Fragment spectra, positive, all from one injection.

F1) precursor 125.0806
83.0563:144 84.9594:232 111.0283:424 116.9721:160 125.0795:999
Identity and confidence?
Likely inorganic or metal-containing ion. A better scan would help confirm this. Retention time: 542 s.

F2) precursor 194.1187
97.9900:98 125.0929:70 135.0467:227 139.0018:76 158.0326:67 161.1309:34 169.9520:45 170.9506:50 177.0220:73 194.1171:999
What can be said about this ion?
The ion is C11H16NO2+. A better scan would help confirm this. Retention time: 525 s.

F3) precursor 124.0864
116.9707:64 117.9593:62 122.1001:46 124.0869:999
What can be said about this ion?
The ion is C6H10N3+. A better scan would help confirm this. Retention time: 583 s.

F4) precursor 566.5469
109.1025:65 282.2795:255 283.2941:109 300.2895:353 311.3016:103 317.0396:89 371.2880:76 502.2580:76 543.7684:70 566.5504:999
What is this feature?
Tentative composition C36H72NO3+. A better scan would help confirm this. Retention time: 573 s.

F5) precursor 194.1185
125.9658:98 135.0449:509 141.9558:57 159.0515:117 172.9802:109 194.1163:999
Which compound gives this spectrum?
Tentative composition C11H16NO2+. Retention time: 561 s.
Peak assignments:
135.0449 = C8H7O2+ (loss of C3H9N)
194.1163 = C11H16NO2+ (precursor)

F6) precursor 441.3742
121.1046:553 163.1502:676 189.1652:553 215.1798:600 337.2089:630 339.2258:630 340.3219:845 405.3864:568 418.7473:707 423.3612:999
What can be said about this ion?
Tentative composition C30H49O2+. Some main peaks are unassigned, so the spectrum may be mixed. Retention time: 514 s.

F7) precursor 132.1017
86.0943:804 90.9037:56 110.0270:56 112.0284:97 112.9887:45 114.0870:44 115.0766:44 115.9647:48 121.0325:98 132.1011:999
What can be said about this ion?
The ion is C6H14NO2+. Retention time: 520 s.

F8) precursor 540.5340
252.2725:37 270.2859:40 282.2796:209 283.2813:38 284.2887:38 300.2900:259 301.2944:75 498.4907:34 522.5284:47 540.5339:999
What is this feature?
Tentative composition C34H70NO3+. Retention time: 520 s.
Peak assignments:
282.2796 = C18H36NO+
300.2900 = C18H38NO2+
498.4907 = C31H64NO3+ (loss of C3H6)
522.5284 = C34H68NO2+ (loss of H2O)
540.5339 = C34H70NO3+ (precursor)

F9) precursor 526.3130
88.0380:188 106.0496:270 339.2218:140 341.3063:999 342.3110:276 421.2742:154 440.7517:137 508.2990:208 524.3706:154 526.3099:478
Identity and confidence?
Probably LPS 18:0, C24H48NO9P, as [M+H]+. Retention time: 504 s.
Peak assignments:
88.0380 = C3H6NO2+
106.0496 = C3H8NO3+
341.3063 = C21H41O3+ (loss of C3H8NO6P)
421.2742 = C21H42O6P+ (loss of C3H7NO3)
508.2990 = C24H47NO8P+ (loss of H2O)
526.3099 = C24H49NO9P+ (precursor)

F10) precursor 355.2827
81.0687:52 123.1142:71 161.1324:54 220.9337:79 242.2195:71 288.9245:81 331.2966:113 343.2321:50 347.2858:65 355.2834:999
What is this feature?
Tentative composition C21H39O4+. A better scan would help confirm this. Retention time: 552 s.

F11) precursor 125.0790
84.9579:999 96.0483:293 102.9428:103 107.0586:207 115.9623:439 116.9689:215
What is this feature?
Likely inorganic or metal-containing ion. A better scan would help confirm this. Retention time: 585 s.

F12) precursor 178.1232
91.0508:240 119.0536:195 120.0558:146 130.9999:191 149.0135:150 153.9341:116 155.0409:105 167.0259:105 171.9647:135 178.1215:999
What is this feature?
The ion is C11H16NO+. A better scan would help confirm this. Retention time: 495 s.

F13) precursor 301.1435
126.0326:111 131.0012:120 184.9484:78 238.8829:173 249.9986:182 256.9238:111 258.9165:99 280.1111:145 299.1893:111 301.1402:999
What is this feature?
Tentative composition C16H22NaO4+. Another ion of the same compound would help confirm this. Retention time: 488 s.

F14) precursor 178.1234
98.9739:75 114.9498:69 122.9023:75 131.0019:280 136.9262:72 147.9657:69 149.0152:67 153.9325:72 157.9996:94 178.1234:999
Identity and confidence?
Tentative composition C11H16NO+. A better scan would help confirm this. Retention time: 526 s.

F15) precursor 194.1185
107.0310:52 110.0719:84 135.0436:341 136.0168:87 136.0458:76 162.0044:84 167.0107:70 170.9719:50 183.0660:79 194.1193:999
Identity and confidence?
Tentative composition C11H16NO2+. A better scan would help confirm this. Retention time: 494 s.

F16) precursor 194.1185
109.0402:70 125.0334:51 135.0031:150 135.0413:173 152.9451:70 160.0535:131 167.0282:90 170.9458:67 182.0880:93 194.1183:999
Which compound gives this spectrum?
The ion is C11H16NO2+. A better scan would help confirm this. Retention time: 593 s.

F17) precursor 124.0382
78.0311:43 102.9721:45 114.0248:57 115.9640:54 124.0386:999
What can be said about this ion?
The ion is C6H6NO2+. A better scan would help confirm this. Retention time: 582 s.

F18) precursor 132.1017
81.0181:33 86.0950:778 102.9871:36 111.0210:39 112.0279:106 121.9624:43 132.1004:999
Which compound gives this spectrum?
C6H14NO2+; most likely C6H13NO2 as [M+H]+. No structure assigned. Likely class: Carboxylic acids and derivatives. A better scan would help confirm this. Retention time: 556 s.
Peak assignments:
86.0950 = C5H12N+ (loss of CH2O2)
132.1004 = C6H14NO2+ (precursor)
Possible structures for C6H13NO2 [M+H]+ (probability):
Leucine, CC(C)CC(N)C(=O)O: 0.41
Isoleucine, CCC(C)C(N)C(=O)O: 0.08
none of these: 0.51

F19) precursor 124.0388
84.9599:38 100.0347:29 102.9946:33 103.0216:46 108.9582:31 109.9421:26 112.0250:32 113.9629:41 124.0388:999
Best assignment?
The ion is C6H6NO2+. A better scan would help confirm this. Retention time: 517 s.

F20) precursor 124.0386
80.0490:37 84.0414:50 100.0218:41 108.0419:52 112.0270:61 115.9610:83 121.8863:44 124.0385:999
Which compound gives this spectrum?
Tentative composition C6H6NO2+. A better scan would help confirm this. Retention time: 550 s.

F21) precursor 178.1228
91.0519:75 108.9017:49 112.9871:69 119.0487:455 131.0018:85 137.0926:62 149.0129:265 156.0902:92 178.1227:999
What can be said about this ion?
The ion is C11H16NO+. A better scan would help confirm this. Retention time: 561 s.

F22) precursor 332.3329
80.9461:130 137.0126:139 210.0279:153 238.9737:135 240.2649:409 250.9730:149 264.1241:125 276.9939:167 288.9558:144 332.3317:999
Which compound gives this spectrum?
The ion is C23H42N+. A better scan would help confirm this. Some main peaks are unassigned, so the spectrum may be mixed. Retention time: 495 s.

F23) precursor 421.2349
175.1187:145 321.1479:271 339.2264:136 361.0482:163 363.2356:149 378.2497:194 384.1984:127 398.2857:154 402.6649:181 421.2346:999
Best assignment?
Tentative composition C18H39NaO7P+. A better scan would help confirm this. Some main peaks are unassigned, so the spectrum may be mixed. Retention time: 478 s.

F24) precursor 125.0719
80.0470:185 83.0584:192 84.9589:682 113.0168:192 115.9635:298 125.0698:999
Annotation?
Tentative composition C6H9N2O+. A better scan would help confirm this. Retention time: 537 s.

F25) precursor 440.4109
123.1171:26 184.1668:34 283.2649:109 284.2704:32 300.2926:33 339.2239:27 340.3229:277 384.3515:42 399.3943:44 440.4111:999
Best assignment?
Tentative composition C27H54NO3+. A better scan would help confirm this. Retention time: 509 s.
Peak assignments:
123.1171 = C9H15+
283.2649 = C18H35O2+ (loss of C9H19NO)
300.2926 = C18H38NO2+ (loss of C9H16O)
340.3229 = C21H42NO2+ (loss of C6H12O)
440.4111 = C27H54NO3+ (precursor)

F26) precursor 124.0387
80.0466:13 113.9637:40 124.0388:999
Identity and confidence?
The ion is C6H6NO2+. A better scan would help confirm this. Retention time: 482 s.

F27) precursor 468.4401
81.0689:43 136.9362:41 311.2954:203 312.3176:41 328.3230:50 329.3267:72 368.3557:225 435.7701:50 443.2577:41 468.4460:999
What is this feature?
Tentative composition C29H58NO3+. Retention time: 563 s.

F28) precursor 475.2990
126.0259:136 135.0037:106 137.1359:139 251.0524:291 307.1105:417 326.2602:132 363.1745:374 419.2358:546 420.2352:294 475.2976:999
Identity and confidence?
The ion is C28H44O4P+. A better scan would help confirm this. Retention time: 586 s.

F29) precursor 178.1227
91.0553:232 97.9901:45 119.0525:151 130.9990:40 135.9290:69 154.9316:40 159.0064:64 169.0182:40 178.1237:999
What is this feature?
Tentative composition C11H16NO+. Retention time: 591 s.

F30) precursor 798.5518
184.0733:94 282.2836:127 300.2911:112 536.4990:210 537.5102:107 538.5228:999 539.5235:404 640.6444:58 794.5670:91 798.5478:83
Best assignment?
C40H81NO12P+; most likely C40H80NO12P as [M+H]+. No structure assigned. Retention time: 600 s.
Peak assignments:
184.0733 = C5H15NO4P+
300.2911 = C18H38NO2+
798.5478 = C40H81NO12P+ (precursor)

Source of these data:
Mass spectrometer: maXis
Method: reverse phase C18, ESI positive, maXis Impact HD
Run type: blank
Study: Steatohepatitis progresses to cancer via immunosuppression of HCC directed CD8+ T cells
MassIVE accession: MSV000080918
